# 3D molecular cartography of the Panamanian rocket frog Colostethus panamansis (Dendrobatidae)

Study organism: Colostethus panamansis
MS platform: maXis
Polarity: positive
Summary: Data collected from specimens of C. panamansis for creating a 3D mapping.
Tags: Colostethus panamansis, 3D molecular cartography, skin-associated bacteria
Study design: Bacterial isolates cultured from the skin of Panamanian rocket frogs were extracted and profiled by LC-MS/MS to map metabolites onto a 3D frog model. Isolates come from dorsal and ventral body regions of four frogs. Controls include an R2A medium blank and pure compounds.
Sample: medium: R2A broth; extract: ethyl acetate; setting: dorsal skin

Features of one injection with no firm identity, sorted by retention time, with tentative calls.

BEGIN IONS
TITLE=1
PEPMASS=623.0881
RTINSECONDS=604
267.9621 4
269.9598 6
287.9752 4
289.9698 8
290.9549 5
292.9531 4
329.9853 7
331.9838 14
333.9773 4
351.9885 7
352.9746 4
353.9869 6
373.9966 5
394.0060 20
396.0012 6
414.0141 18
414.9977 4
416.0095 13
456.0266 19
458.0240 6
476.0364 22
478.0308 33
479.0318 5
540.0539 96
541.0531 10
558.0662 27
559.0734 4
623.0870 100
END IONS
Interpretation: Ranked ion formulas (unconfirmed): C18H29N2O18P2+, score 0.10.

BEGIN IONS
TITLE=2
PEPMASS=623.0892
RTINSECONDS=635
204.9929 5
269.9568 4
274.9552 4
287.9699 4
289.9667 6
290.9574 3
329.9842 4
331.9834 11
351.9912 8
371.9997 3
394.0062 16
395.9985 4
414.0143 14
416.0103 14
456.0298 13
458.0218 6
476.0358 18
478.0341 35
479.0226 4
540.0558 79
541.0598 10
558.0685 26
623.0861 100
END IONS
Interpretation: Ranked ion formulas (unconfirmed): C18H29N2O18P2+, score 0.15.

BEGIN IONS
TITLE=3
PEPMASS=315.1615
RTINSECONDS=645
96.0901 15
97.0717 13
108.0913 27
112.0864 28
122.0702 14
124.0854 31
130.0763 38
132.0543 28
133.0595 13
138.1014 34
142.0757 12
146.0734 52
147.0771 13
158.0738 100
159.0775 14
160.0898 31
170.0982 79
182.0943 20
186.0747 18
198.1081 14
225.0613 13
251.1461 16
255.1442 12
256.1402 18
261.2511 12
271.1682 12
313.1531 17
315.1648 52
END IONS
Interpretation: Neutral losses: CH2O2 + H2O to 251.1461.

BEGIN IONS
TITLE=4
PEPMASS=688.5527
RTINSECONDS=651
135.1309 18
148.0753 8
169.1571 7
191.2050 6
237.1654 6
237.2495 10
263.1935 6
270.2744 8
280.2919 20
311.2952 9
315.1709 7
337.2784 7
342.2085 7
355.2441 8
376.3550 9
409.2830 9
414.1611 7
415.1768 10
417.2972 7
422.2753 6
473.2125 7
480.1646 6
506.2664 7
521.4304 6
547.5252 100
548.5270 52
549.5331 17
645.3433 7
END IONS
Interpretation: Ranked ion formulas (unconfirmed): C42H74NO6+, score 0.40.

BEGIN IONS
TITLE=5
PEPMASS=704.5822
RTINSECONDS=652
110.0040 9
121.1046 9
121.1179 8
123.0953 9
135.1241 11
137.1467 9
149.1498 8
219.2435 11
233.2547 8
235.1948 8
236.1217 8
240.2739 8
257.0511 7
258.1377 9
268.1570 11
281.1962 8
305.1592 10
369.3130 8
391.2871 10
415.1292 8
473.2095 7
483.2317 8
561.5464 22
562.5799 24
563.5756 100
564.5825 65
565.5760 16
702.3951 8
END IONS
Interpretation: Ion formula probably C43H78NO6+.
Peak assignments: 268.1570: C14H22NO4+; 281.1962: C13H29O6+; 369.3130: C26H41O+; 391.2871: C24H39O4+; 563.5756: C38H75O2+ (loss of C5H3NO4); 565.5760: C41H73+ (loss of C2H5NO6)

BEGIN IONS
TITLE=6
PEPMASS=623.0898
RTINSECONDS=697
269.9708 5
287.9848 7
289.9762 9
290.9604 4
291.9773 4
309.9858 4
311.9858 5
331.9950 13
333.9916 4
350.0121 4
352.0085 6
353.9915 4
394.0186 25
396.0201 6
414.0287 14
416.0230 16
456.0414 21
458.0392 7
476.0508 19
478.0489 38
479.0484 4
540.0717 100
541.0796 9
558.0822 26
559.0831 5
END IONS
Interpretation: Ranked ion formulas (unconfirmed): C18H29N2O18P2+, score 0.08.

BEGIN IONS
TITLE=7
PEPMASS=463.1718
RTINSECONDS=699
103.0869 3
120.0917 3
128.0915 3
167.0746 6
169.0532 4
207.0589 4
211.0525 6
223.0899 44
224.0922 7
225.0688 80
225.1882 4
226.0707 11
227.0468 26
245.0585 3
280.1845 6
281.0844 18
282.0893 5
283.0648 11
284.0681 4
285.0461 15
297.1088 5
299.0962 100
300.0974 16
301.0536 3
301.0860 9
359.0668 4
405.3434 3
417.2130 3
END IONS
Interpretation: Ranked ion formulas (unconfirmed): C22H27N2O9+, score 0.11.

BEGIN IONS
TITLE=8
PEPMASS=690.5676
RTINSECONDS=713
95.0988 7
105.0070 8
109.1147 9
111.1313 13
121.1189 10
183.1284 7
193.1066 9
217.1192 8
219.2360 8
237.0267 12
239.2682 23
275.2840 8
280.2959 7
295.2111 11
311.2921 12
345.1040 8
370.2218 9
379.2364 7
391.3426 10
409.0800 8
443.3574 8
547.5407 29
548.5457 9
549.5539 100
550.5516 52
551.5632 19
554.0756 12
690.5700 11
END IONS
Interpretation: Neutral losses: C2H8NO4P to 549.5539. Ranked ion formulas (unconfirmed): C42H76NO6+, score 0.37.
